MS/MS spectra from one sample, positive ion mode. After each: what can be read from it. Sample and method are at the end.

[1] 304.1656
72.081[46] = C4H10N+
84.081[26] = C5H10N+
90.977[22]
116.071[28] = C5H10NO2+
120.081[28] = C8H10N+
129.102[22] = C6H13N2O+
132.081[24] = C9H10N+
144.081[37] = C10H10N+
144.102[21] = C7H14NO2+
159.092[100] = C10H11N2+
170.060[25] = C11H8NO+
188.071[25] = C11H10NO2+
269.175[69]
287.139[72] = C16H19N2O3+ (loss of NH3)
[M+H]+ of C16H21N3O3; a weak lead is tryptophylvaline, CC(C)C(NC(=O)C(N)Cc1c[nH]c2ccccc12)C(=O)O or something close to it. Likely class: Carboxylic acids and derivatives. (p = 0.69). Observed at 2.3 min.
Possible structures for C16H21N3O3 [M+H]+ (probability): 69% tryptophylvaline, CC(C)C(NC(=O)C(N)Cc1c[nH]c2ccccc12)C(=O)O | 31% something else

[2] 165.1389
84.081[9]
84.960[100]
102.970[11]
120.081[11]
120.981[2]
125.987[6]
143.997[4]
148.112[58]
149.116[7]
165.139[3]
Ion formula C10H17N2+; adduct and structure open. Much of the strong signal is not assigned to this ion. Observed at 2.4 min.

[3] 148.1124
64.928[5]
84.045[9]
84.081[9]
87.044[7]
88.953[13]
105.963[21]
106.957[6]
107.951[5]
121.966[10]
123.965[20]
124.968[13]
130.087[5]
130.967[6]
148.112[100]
Ion formula C10H14N+; adduct and structure open. This ion alone may not settle the call. Observed at 2.4 min.

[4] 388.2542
87.044[4]
89.060[100] = C4H9O2+ (piece *CCOCCO)
90.063[4]
133.086[57] = C6H13O3+ (piece *CCOCCOCCO)
134.089[3]
177.112[13] = C8H17O4+ (piece *CCOCCOCCOCCO)
283.175[2]
371.228[14] = C16H35O9+ (loss of NH3)
372.231[3]
Likely Octaethylene glycol, OCCOCCOCCOCCOCCOCCOCCOCCO (C16H34O9, [M+NH4]+). Likely class: Organooxygen compounds. (p = 0.90). Observed at 2.4 min.
Possible structures for C16H34O9 [M+NH4]+ (probability): 90% Octaethylene glycol, OCCOCCOCCOCCOCCOCCOCCOCCO | 10% something else

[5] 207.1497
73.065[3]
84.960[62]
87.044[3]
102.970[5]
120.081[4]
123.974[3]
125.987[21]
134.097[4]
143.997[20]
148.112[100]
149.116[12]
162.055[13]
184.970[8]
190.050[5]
Tentative composition C12H19N2O+. This spectrum alone may not be enough to confirm it. Much of the strong signal is not assigned to this ion. Observed at 2.4 min.

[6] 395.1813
70.065[29] = C4H8N+
84.081[20] = C5H10N+
86.097[28] = C5H12N+
116.071[52] = C5H10NO2+
120.081[23] = C8H10N+
136.076[26] = C8H10NO+
198.092[45] = C13H12NO+
234.113[100] = C13H16NO3+
237.123[41] = C12H17N2O3+
244.097[19] = C14H14NO3+
341.150[73] = C19H21N2O4+ (loss of 3 H2O)
342.153[27]
359.160[74] = C19H23N2O5+ (loss of 2 H2O)
377.171[18] = C19H25N2O6+ (loss of H2O)
Likely formula C19H26N2O7 ([M+H]+, ion C19H27N2O7+). Likely class: Carboxylic acids and derivatives. (p = 0.89). Observed at 2.4 min.

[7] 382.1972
72.081[5] = C4H10N+
84.081[21] = C5H10N+
86.096[13] = C5H12N+
87.055[15] = C3H7N2O+
110.071[8] = C5H8N3+
120.081[5] = C8H10N+
136.076[36] = C8H10NO+
178.087[14] = C10H12NO2+
199.148[8] = C15H19+
223.108[100] = C11H15N2O3+
224.111[9]
251.102[13] = C12H15N2O4+
251.180[5]
286.217[5]
[M+H]+ of C18H27N3O6; a weak lead is Ser-Tyr-Ile, CCC(C)C(NC(=O)C(Cc1ccc(O)cc1)NC(=O)C(N)CO)C(=O)O or something close to it. Likely class: Polypeptides. (p = 0.52). Observed at 2.4 min.
Possible structures for C18H27N3O6 [M+H]+ (probability): 17% Ser-Tyr-Ile, CCC(C)C(NC(=O)C(Cc1ccc(O)cc1)NC(=O)C(N)CO)C(=O)O | 13% Ser-Tyr-Leu, CC(C)CC(NC(=O)C(Cc1ccc(O)cc1)NC(=O)C(N)CO)C(=O)O | 70% something else

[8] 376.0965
70.065[18] = C4H8N+
72.081[11] = C4H10N+
84.081[12] = C5H10N+
86.097[25] = C5H12N+
116.071[22] = C5H10NO2+
120.081[8] = C8H10N+
149.071[100] = C8H9N2O+
153.079[20] = C8H11NO2+•
178.050[25] = C9H8NO3+
181.043[13] = C8H9N2OS+
184.043[85] = C8H10NO2S+
299.126[28] = C16H17N3O3+•
332.106[29] = C16H18N3O3S+ (loss of CO2)
376.097[20] = C17H18N3O5S+ (precursor)
[M+H]+ of C17H17N3O5S; best candidate, uncertain: COc1ccc2nc(S(=O)Cc3ncc(C(=O)O)c(OC)c3C)[nH]c2c1. (p = 0.56). Observed at 2.4 min.
Possible structures for C17H17N3O5S [M+H]+ (probability): 56% COc1ccc2nc(S(=O)Cc3ncc(C(=O)O)c(OC)c3C)[nH]c2c1 | 44% something else

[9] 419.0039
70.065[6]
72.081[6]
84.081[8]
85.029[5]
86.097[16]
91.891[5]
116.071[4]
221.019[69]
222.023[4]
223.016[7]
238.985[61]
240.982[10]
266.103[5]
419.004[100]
By mass alone: 116.071 C5H10NO2+, 86.097 C5H12N+, 85.029 C4H5O2+, 84.081 C5H10N+, 72.081 C4H10N+, 70.065 C4H8N+. Often a marker: 86.097 (leucine or isoleucine immonium); isomers are possible. No formula scored well. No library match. Observed at 2.4 min.

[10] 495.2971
70.065[12] = C4H8N+
72.081[18] = C4H10N+
84.081[38] = C5H10N+
86.097[15] = C5H12N+
98.097[15] = C6H12N+
100.076[45] = C5H10NO+
110.071[13] = C5H8N3+
112.112[43] = C7H14N+
129.139[15] = C7H17N2+
155.118[34] = C8H15N2O+
225.091[14] = C15H13O2+
271.097[13] = C16H15O4+
466.270[23] = C27H36N3O4+ (loss of CH3N)
495.297[100] = C28H39N4O4+ (precursor)
Likely formula C28H38N4O4 ([M+H]+, ion C28H39N4O4+). (p = 0.83). Observed at 2.4 min.
Possible structures for C28H38N4O4 [M+H]+ (probability): 17% O=C1CC2NCCCNCCCCN(CCCN1)C(=O)CCc1ccc(O)c(c1)Oc1ccc2cc1 (in silico) | 83% something else

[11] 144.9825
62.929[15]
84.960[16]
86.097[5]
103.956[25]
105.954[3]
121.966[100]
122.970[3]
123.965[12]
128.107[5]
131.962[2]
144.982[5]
Reads as inorganic or metal-containing ion. (p = 0.80). Observed at 2.4 min.

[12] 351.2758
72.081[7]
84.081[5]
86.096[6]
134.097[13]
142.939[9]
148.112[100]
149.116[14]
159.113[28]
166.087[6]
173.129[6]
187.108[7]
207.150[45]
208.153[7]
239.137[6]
By mass alone: 173.129 C8H17N2O2+, 159.113 C7H15N2O2+, 148.112 C10H14N+, 134.097 C9H12N+, 86.096 C5H12N+, 84.081 C5H10N+, 72.081 C4H10N+. Ranked ion formulas (unconfirmed): C19H35N4O2+ 0.28. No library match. Observed at 2.4 min.

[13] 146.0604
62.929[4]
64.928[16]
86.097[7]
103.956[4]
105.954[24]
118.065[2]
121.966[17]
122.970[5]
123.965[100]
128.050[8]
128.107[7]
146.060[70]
Tentative composition C9H8NO+. Much of the strong signal is not assigned to this ion. Observed at 2.5 min.

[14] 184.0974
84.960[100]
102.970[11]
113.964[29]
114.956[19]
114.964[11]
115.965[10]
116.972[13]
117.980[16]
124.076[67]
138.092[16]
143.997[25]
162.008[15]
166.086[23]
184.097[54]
Ion formula C9H14NO3+; adduct and structure open. This scan alone may not settle the call. Much of the strong signal is not assigned to this ion. Observed at 2.5 min.

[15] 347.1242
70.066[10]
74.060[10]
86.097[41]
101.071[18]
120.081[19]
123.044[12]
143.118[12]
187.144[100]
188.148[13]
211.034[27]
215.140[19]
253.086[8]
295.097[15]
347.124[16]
Ion formula C17H19N2O6+; adduct and structure open. This scan alone may not settle the call. Observed at 2.5 min.

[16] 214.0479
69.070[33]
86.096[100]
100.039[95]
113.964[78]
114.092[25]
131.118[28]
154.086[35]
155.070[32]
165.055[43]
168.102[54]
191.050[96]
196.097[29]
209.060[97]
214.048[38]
Tentative composition C10H9NNaO3+. This ion alone may not settle the call. Much of the strong signal is not assigned to this ion. Observed at 2.5 min.

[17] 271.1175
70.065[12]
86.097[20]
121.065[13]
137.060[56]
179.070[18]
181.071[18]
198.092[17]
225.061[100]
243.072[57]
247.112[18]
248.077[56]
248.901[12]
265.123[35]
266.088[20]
By mass alone: 137.060 C8H9O2+, 121.065 C8H9O+, 86.097 C5H12N+, 70.065 C4H8N+. Often a marker: 86.097 (leucine or isoleucine immonium); isomers are possible. No formula scored well. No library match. Observed at 2.5 min.

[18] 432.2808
70.065[2]
87.044[5] = C4H7O2+
89.060[100] = C4H9O2+ (piece *CCOCCO)
90.063[4]
131.071[3]
133.086[67] = C6H13O3+ (piece *CCOCCOCCO)
134.090[4]
177.112[19] = C8H17O4+ (piece *CCOCCOCCOCCO)
221.138[2]
415.254[10] = C18H39O10+ (loss of NH3)
Likely Nonaethylene glycol, OCCOCCOCCOCCOCCOCCOCCOCCOCCO (C18H38O10, [M+NH4]+). Likely class: Organooxygen compounds. (p = 0.88). Observed at 2.5 min.
Possible structures for C18H38O10 [M+NH4]+ (probability): 88% Nonaethylene glycol, OCCOCCOCCOCCOCCOCCOCCOCCOCCO | 12% something else

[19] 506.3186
70.065[23]
72.081[7]
84.081[9]
86.096[11]
87.044[15] = C4H7O2+
89.060[100] = C4H9O2+
90.063[6]
101.060[17] = C5H9O2+
129.102[8]
133.086[88] = C6H13O3+
145.086[14] = C7H13O3+
177.113[14] = C8H17O4+
263.139[6]
489.290[6] = C21H45O12+ (loss of NH3)
Tentative composition C21H48NO12+. (p = 0.68). Observed at 2.5 min.

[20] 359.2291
70.065[17] = C4H8N+
86.097[87] = C5H12N+
116.071[8] = C5H10NO2+
120.081[7] = C8H10N+
132.102[9] = C6H14NO2+
141.103[15] = C7H13N2O+
155.118[13] = C8H15N2O+
156.102[10] = C8H14NO2+
183.113[20] = C9H15N2O2+
200.140[50] = C9H18N3O2+
201.124[100] = C9H17N2O3+
213.124[7] = C10H17N2O3+
228.135[12] = C10H18N3O3+
229.119[11] = C10H17N2O4+
[M+H]+ of C16H30N4O5; a weak lead is Asn-Leu-Ile, CCC(C)C(NC(=O)C(CC(C)C)NC(=O)C(N)CC(N)=O)C(=O)O or something close to it. Likely class: Polypeptides. (p = 0.52). Observed at 2.5 min.

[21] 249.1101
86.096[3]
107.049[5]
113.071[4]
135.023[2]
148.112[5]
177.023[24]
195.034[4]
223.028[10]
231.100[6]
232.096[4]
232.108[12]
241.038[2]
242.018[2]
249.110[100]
Precursor loses H2O to 231.100. By mass alone: 113.071 C5H9N2O+, 107.049 C7H7O+, 86.096 C5H12N+. No formula scored well. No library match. Observed at 2.5 min.

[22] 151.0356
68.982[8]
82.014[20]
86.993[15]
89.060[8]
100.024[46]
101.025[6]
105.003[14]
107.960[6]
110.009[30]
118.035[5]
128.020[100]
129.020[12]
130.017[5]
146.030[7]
Reads as magnesium adduct ion (MgC5H7N2O2+). (p = 0.79). Observed at 2.6 min.

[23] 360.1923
70.065[100] = C4H8N+
71.069[4]
86.097[5] = C5H12N+
98.060[3]
116.071[19] = C5H10NO2+
120.081[34] = C8H10N+
201.124[4]
213.124[54] = C10H17N2O3+
214.127[7]
217.134[37] = C13H17N2O+
218.137[4]
245.129[28] = C14H17N2O2+
246.132[4]
360.192[5] = C19H26N3O4+ (precursor)
[M+H]+ of C19H25N3O4; probably Phe-Pro-Pro, NC(Cc1ccccc1)C(=O)N1CCCC1C(=O)N1CCCC1C(=O)O or a near isomer. Likely class: Polypeptides. (p = 0.75). Observed at 2.6 min.
Possible structures for C19H25N3O4 [M+H]+ (probability): 75% Phe-Pro-Pro, NC(Cc1ccccc1)C(=O)N1CCCC1C(=O)N1CCCC1C(=O)O | 25% something else

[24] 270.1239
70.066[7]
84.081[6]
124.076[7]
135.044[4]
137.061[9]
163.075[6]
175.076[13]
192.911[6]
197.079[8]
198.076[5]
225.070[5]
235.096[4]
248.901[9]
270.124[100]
Tentative composition C15H16N3O2+. Observed at 2.6 min.

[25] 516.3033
69.034[18] = C4H5O+
73.029[6] = C3H5O2+
83.049[12] = C5H7O+
87.044[48] = C4H7O2+
89.060[100] = C4H9O2+
99.044[41] = C5H7O2+
111.044[24] = C6H7O2+
125.060[11] = C7H9O2+
133.086[50] = C6H13O3+
155.070[23] = C8H11O3+
173.081[8] = C8H13O4+
177.112[8] = C8H17O4+
195.123[8] = C8H19O5+
499.275[10] = C22H43O12+ (loss of NH3)
Tentative composition C22H46NO12+. (p = 0.69). Observed at 2.6 min.
Possible structures for C22H42O12 [M+NH4]+ (probability): 28% OCCOCCOCCOCCOC1COC2C(OCCOCCOCCOCCO)COC12 | 6% O=C(CCCCC(=O)OCCOCCOCCOCCO)OCCOCCOCCOCCO | 3% OCCOCCOCCOCCOCCOC1COC2C(OCCOCCOCCO)COC12 (in silico) | 63% something else

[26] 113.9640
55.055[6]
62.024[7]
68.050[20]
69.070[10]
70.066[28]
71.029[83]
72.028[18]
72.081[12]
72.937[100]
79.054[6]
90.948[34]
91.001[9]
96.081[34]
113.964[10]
Reads as iron adduct ion (FeC2H4NO+). (p = 0.97). Observed at 2.6 min.

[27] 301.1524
70.065[6] = C4H8N+
86.097[10] = C5H12N+
89.060[8]
98.097[3]
124.076[19] = C7H10NO+
138.092[5] = C8H12NO+
143.118[8] = C7H15N2O+
157.134[8] = C8H17N2O+
159.092[14] = C10H11N2+
170.060[4]
180.102[100] = C10H14NO2+
188.069[8] = C9H11NNaO2+
285.123[6]
301.152[23] = C15H22N2NaO3+ (precursor)
Likely formula C15H22N2O3 ([M+Na]+, ion C15H22N2NaO3+). Likely class: Carboxylic acids and derivatives. (p = 0.78). Observed at 2.6 min.

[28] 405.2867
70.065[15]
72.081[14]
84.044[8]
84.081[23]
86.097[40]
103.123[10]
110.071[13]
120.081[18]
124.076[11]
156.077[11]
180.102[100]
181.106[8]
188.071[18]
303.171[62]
Ranked ion formulas (unconfirmed): C22H37N4O3+ 0.62. The first would be C22H36N4O3 as [M+H]+. Assuming C22H37N4O3+: fragment formulas: 303.171 C17H23N2O3+, 188.071 C11H10NO2+, 180.102 C10H14NO2+, 156.077 C6H10N3O2+, 124.076 C7H10NO+, 120.081 C8H10N+, 110.071 C5H8N3+, 103.123 C5H15N2+, 86.097 C5H12N+, 84.081 C5H10N+, 84.044 C4H6NO+, 72.081 C4H10N+, 70.065 C4H8N+. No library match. Observed at 2.6 min.

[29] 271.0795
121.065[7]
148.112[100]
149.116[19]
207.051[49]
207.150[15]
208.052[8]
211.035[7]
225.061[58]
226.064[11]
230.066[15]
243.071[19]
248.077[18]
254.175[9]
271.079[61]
Ion formula C10H16NaO7+; adduct and structure open. This ion alone may not settle the call. Much of the strong signal is not assigned to this ion. Observed at 2.7 min.

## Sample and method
Source: Homo sapiens
Mass spectrometer: Q Exactive
Preparation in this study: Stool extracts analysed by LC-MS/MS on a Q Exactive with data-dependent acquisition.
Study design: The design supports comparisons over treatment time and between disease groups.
Sample metadata: material: feces; clinical group: Crohn's disease; time: week 6
Data set: Untargeted Metabolomics Samples UCSD
Keywords: untargeted metabolomics, LCMS
MassIVE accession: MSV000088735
